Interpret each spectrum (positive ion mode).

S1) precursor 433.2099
tall [> 25 %] at m/z 146.058 [C9H8NO+] 188.069 [C11H10NO2+] 205.096 [C11H13N2O2+].
medium [5–25 %] at m/z 118.062 132.080 [C9H10N+] 144.080 [C10H10N+] 159.089 189.074 206.099 227.080 [C13H11N2O2+].
short [≤ 5 %] at m/z 105.070 117.059 130.064 143.070 [C7H11O3+] 145.038 147.065 148.061 160.089 184.096 206.069 207.101 214.101 228.159 233.080 240.234 261.105 263.101 303.140 359.108 366.115 399.213.
ID: Ion C21H29N4O6+, likely [M+H]+ of C21H28N4O6; structure open. This scan alone may not settle the call. (p = 0.86). Retention 1.0 min.

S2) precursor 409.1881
tall [> 25 %] at m/z 146.058 188.069 [C11H10NO2+] 205.096 [C11H13N2O2+] 206.098.
medium [5–25 %] at m/z 115.953 118.063 [C8H8N+] 119.067 131.064 132.078 143.069 [C7H11O3+] 144.077 [C5H10N3O2+] 147.059 155.120 159.088 160.094 170.057 171.120 189.076 [C9H9N4O+] 199.066 206.143 207.107 [C6H15N4O4+] 251.106 [C17H15O2+] 323.109 [C17H15N4O3+] 346.101 347.219 368.176 384.209.
short [≤ 5 %] at m/z 145.090.
ID: Ion formula probably C22H25N4O4+. (p = 0.60). Retention 1.0 min.

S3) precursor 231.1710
tall [> 25 %] at m/z 118.086 [C5H12NO2+] 183.112 [C9H15N2O2+].
medium [5–25 %] at m/z 105.037 108.008 111.040 112.088 116.069 [C5H10NO2+] 119.088 138.093 149.088 176.974 179.072 184.111 185.125 185.167 190.965 197.037 209.128 229.121.
ID: Ion formula probably C11H23N2O3+. This scan alone may not settle the call. (p = 0.68). Retention 1.5 min.

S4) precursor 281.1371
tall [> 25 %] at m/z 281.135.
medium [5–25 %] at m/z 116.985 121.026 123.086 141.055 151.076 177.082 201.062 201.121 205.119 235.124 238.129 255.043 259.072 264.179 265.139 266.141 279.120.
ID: Ion formula probably C15H21O5+. This ion alone may not settle the call. Retention 2.5 min.

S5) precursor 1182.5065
tall [> 25 %] at m/z 249.111 [C14H17O4+] 267.122 [C14H19O5+] 600.265 605.217.
medium [5–25 %] at m/z 155.083 189.092 234.118 250.114 251.121 268.124 421.184 [C22H29O8+] 429.173 [C20H29O10+] 601.274 606.221.
short [≤ 5 %] at m/z 121.080 131.080 143.086 159.072 181.055 187.083 193.064 [C14H9O+] 204.079 219.100 233.115 [C14H17O3+] 357.136 422.188 441.143 459.138 483.120 513.318 549.787 583.227 639.392 668.800 685.922 893.831.
ID: Likely Lyoniresinol 9'-glucoside, COc1cc(C2c3c(cc(OC)c(O)c3OC)CC(CO)C2COC2OC(CO)C(O)C(O)C2O)cc(OC)c1O or a close isomer (C28H38O13, [2M+NH4]+). This ion alone may not settle the call. (p = 0.71). Retention 2.7 min.

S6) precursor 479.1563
tall [> 25 %] at m/z 181.047 [C9H9O4+].
medium [5–25 %] at m/z 93.067 97.064 [C6H9O+] 110.072 136.073 140.047 151.036 153.051 182.047 189.060 199.061 [C9H11O5+] 231.066 [C13H11O4+] 245.077 [C14H13O4+] 251.116 283.081 [C13H15O7+] 325.092 [C15H17O8+] 343.103 [C15H19O9+].
short [≤ 5 %] at m/z 109.029 [C6H5O2+] 109.065 [C7H9O+] 124.047 133.029 [C8H5O2+] 139.111 [C9H15O+] 148.056 155.070 [C8H11O3+] 169.061 171.070 178.010 188.052 207.076 217.156 [C15H21O+] 219.015 [C7H7O8+] 235.105 239.093 301.152 450.107 466.906.
ID: Ion formula probably C23H27O11+. This ion alone may not settle the call. (p = 0.70). Retention 2.8 min.

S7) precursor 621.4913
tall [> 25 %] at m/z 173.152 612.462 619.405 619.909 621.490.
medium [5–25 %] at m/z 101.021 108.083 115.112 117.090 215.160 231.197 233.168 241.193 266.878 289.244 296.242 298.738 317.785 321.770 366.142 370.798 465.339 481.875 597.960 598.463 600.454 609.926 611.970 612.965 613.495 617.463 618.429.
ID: Ion formula probably C34H69O9+. This ion alone may not settle the call. Retention 8.9 min.

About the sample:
Species: Homo sapiens
Instrument: maXis
Material: skin swab
Project: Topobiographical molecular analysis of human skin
